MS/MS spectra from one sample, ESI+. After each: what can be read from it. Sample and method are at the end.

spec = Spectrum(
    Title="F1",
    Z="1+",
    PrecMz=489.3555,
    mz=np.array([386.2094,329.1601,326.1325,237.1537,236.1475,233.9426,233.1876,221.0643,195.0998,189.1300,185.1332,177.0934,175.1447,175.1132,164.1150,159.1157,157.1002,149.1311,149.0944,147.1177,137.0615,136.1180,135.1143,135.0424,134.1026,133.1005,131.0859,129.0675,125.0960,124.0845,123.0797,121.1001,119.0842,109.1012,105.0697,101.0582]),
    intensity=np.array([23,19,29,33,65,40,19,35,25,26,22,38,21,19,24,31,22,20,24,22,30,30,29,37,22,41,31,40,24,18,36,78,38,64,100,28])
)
Best ion formula, uncertain: C30H49O5+. Estimated probability 0.81. It comes off at 12.9 min.
Peak formulas, by exact mass: 101.0582: C5H9O2+; 105.0697: C8H9+; 109.1012: C8H13+; 119.0842: C9H11+; 123.0797: C8H11O+; 125.0960: C8H13O+; 131.0859: C10H11+; 135.0424: C8H7O2+; 147.1177: C11H15+; 149.0944: C10H13O+; 149.1311: C11H17+; 157.1002: C12H13+; 159.1157: C12H15+; 185.1332: C14H17+; 195.0998: C11H15O3+; 233.1876: C16H25O+

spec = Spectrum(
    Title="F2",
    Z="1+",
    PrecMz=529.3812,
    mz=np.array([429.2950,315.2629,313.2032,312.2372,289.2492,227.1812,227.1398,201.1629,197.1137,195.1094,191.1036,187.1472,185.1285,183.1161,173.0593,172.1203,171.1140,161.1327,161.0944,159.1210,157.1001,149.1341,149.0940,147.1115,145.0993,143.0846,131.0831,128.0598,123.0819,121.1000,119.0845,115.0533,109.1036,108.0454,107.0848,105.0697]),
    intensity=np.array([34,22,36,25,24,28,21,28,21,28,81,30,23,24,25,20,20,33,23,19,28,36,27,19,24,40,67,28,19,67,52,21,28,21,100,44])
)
Small ions: 161.1327 C12H17+, 147.1115 C6H15N2O2+, 105.0697 C8H9+. It comes off at 12.9 min.

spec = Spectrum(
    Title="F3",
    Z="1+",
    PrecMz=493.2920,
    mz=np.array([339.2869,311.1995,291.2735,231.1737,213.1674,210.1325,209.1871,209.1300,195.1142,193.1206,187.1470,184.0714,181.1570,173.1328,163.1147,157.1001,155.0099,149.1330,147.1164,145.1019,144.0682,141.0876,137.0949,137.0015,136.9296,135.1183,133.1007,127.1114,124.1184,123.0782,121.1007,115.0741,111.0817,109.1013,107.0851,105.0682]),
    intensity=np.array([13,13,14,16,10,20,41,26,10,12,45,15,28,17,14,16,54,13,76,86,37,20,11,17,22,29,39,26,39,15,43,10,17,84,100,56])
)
Small ions: 173.1328 C13H17+, 149.1330 C11H17+, 147.1164 C11H15+, 109.1013 C8H13+, 107.0851 C8H11+. It comes off at 13.0 min.

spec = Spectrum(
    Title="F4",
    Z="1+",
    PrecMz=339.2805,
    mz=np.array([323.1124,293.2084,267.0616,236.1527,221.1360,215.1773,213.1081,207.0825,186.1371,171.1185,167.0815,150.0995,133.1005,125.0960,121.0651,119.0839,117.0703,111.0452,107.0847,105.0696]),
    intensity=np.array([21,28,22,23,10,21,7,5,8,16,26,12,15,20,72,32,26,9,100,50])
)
Small ions: 117.0703 C9H9+, 105.0696 C8H9+. It comes off at 13.0 min.

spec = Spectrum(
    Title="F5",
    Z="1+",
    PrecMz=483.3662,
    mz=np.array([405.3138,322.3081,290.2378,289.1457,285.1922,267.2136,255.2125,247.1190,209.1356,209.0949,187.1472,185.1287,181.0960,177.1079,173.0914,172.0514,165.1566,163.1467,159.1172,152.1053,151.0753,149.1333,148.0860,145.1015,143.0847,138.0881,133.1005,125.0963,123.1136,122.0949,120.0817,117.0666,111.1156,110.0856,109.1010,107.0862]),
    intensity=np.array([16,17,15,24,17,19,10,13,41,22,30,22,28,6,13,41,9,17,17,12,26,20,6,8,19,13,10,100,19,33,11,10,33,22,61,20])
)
Small ions: 159.1172 C12H15+, 149.1333 C11H17+, 145.1015 C11H13+, 111.1156 C8H15+, 109.1010 C8H13+, 107.0862 C8H11+. It comes off at 13.0 min.

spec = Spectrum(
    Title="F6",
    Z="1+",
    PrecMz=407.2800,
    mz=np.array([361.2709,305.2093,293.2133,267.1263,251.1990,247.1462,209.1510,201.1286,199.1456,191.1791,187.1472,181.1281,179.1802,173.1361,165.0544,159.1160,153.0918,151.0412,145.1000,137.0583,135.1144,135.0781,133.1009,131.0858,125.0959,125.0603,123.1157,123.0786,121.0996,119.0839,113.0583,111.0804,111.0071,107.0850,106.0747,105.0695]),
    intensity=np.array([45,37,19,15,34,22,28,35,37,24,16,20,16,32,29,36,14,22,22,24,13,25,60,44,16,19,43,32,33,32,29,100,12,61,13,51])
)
Best ion formula, uncertain: C24H39O5+. Estimated probability 0.81. It comes off at 13.0 min.
Peak formulas, by exact mass: 105.0695: C8H9+; 107.0850: C8H11+; 111.0071: C5H3O3+; 111.0804: C7H11O+; 113.0583: C6H9O2+; 119.0839: C9H11+; 123.0786: C8H11O+; 123.1157: C9H15+; 125.0603: C7H9O2+; 125.0959: C8H13O+; 131.0858: C10H11+; 137.0583: C8H9O2+; 145.1000: C11H13+; 153.0918: C9H13O2+; 159.1160: C12H15+; 165.0544: C9H9O3+; 179.1802: C13H23+; 187.1472: C14H19+; 191.1791: C14H23+; 199.1456: C15H19+; 209.1510: C13H21O2+ (loss of C11H18O3); 251.1990: C16H27O2+ (loss of C8H12O3); 305.2093: C19H29O3+ (loss of C5H10O2); 361.2709: C23H37O3+ (loss of CH2O2)

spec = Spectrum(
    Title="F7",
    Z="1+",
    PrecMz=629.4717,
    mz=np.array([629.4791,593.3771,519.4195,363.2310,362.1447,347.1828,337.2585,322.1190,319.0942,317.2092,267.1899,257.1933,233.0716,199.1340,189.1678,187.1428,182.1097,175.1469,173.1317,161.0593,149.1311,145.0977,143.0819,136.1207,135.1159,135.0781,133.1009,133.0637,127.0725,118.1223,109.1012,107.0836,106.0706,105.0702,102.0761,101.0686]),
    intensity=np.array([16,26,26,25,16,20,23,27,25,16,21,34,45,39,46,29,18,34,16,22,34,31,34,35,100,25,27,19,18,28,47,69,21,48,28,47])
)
Small ions: 118.1223 C6H16NO+, 109.1012 C8H13+, 105.0702 C8H9+. It comes off at 13.0 min.

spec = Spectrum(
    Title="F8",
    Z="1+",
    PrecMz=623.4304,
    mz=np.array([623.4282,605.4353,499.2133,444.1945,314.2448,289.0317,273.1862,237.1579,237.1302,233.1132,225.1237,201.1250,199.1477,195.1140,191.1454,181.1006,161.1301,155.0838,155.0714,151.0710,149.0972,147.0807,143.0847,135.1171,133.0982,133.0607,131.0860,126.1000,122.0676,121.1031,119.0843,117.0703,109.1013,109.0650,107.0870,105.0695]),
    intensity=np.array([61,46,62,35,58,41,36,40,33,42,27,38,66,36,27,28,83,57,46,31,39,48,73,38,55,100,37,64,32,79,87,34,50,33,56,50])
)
Small ions: 135.1171 C10H15+, 131.0860 C10H11+, 117.0703 C9H9+, 109.1013 C8H13+, 105.0695 C8H9+. It comes off at 13.1 min.

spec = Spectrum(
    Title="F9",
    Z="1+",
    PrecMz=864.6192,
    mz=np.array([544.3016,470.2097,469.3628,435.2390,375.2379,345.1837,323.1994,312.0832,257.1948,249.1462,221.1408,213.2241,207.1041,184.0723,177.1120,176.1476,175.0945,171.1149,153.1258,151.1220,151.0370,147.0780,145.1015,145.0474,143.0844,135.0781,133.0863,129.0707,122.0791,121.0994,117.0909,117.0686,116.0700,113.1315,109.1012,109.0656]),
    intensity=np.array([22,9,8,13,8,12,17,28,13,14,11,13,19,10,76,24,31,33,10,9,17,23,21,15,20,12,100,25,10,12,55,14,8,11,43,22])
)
Small ions: 145.1015 C11H13+, 116.0700 C5H10NO2+, 113.1315 C8H17+, 109.1012 C8H13+, 109.0656 C7H9O+. It comes off at 13.1 min.

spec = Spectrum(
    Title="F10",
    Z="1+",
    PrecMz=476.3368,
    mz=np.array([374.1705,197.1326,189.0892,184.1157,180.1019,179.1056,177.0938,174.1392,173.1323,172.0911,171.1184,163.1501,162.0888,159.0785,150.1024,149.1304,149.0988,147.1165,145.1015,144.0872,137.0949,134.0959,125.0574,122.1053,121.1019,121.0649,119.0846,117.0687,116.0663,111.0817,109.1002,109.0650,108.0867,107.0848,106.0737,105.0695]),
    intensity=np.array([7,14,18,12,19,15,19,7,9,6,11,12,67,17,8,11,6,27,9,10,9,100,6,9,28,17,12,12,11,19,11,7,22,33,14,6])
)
Best ion formula, uncertain: C28H46NO5+. Estimated probability 0.59. It comes off at 13.1 min.
Peak formulas, by exact mass: 105.0695: C8H9+; 107.0848: C8H11+; 109.0650: C7H9O+; 109.1002: C8H13+; 117.0687: C9H9+; 119.0846: C9H11+; 121.0649: C8H9O+; 134.0959: C9H12N+; 137.0949: C9H13O+; 145.1015: C11H13+; 147.1165: C11H15+; 159.0785: C11H11O+; 173.1323: C13H17+; 179.1056: C11H15O2+; 180.1019: C10H14NO2+; 189.0892: C12H13O2+; 197.1326: C15H17+

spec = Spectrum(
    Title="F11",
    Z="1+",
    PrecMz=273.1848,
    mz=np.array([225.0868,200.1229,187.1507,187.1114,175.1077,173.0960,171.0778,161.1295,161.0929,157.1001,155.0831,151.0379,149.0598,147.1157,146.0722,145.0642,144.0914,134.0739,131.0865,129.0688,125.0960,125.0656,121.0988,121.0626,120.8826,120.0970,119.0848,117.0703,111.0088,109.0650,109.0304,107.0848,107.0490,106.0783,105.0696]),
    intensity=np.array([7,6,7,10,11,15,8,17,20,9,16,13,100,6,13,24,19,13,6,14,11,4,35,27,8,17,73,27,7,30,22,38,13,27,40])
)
Best ion formula, uncertain: C18H25O2+. Estimated probability 0.79. It comes off at 13.1 min.
Peak formulas, by exact mass: 105.0696: C8H9+ (loss of C10H16O2); 107.0490: C7H7O+ (loss of C11H18O); 107.0848: C8H11+ (loss of C10H14O2); 109.0650: C7H9O+ (loss of C11H16O); 117.0703: C9H9+ (loss of C9H16O2); 119.0848: C9H11+ (loss of C9H14O2); 125.0960: C8H13O+ (loss of C10H12O); 129.0688: C10H9+ (loss of C8H16O2); 131.0865: C10H11+ (loss of C8H14O2); 145.0642: C10H9O+ (loss of C8H16O); 147.1157: C11H15+ (loss of C7H10O2); 149.0598: C9H9O2+ (loss of C9H16); 157.1001: C12H13+ (loss of C6H12O2); 173.0960: C12H13O+ (loss of C6H12O); 187.1114: C13H15O+ (loss of C5H10O)

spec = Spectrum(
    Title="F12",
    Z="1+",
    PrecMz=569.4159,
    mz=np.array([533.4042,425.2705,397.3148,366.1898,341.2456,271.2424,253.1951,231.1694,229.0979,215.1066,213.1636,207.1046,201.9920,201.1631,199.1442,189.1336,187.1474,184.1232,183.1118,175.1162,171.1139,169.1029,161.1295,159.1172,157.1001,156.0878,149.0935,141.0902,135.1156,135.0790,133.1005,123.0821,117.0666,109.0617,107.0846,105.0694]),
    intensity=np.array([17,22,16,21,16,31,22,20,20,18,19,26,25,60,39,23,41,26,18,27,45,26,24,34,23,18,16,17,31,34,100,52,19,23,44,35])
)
Small ions: 159.1172 C12H15+, 105.0694 C8H9+. It comes off at 13.2 min.

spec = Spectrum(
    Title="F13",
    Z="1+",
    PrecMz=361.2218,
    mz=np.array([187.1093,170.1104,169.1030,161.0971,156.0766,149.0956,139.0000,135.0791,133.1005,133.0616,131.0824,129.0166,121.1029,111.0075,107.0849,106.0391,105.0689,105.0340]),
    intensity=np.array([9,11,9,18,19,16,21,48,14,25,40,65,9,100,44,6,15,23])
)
Tentatively Tributyl citrate, CCCCOC(=O)CC(O)(CC(=O)OCCCC)C(=O)OCCCC or a related isomer (C18H32O7, [M+H]+). Estimated probability 0.61. It comes off at 13.2 min.
Structure candidates for C18H32O7 [M+H]+, most likely first: 44% Tributyl citrate, CCCCOC(=O)CC(O)(CC(=O)OCCCC)C(=O)OCCCC; 6% tris(2-methylpropyl) 2-hydroxypropane-1,2,3-tricarboxylate, CC(C)COC(=O)CC(O)(CC(=O)OCC(C)C)C(=O)OCC(C)C; 50% other
Peak formulas, by exact mass: 105.0340: C7H5O+; 105.0689: C8H9+; 107.0849: C8H11+; 111.0075: C5H3O3+; 129.0166: C5H5O4+; 135.0791: C9H11O+; 149.0956: C10H13O+

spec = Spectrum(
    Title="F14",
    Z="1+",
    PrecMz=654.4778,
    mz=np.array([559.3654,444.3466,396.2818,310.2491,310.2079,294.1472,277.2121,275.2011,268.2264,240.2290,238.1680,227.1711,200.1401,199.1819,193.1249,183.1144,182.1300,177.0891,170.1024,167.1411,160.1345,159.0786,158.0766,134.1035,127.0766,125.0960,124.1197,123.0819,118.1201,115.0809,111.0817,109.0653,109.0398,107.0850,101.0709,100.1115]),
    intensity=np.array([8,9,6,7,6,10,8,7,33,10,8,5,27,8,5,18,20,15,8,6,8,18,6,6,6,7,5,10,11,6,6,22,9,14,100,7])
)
Small ions: 109.0653 C7H9O+, 107.0850 C8H11+, 101.0709 C4H9N2O+, 100.1115 C6H14N+. It comes off at 13.2 min.

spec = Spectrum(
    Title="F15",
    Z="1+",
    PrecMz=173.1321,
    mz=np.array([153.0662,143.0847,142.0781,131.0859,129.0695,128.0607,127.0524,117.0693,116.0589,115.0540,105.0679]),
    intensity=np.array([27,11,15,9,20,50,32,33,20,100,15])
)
Best ion formula, uncertain: C13H17+. Estimated probability 0.80. It comes off at 13.2 min.
Peak formulas, by exact mass: 115.0540: C9H7+ (loss of C4H10); 117.0693: C9H9+ (loss of C4H8); 129.0695: C10H9+ (loss of C3H8); 131.0859: C10H11+ (loss of C3H6); 143.0847: C11H11+ (loss of C2H6)

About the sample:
Sample origin: Oldenlandia diffusa
MS platform: 6545 Q-TOF LC/MS
Preparation in this study: 50% ethanol extract; LC-Q-TOF (Agilent 6545), positive ion mode, data-dependent acquisition.
Extract: 50% ethanol
Material: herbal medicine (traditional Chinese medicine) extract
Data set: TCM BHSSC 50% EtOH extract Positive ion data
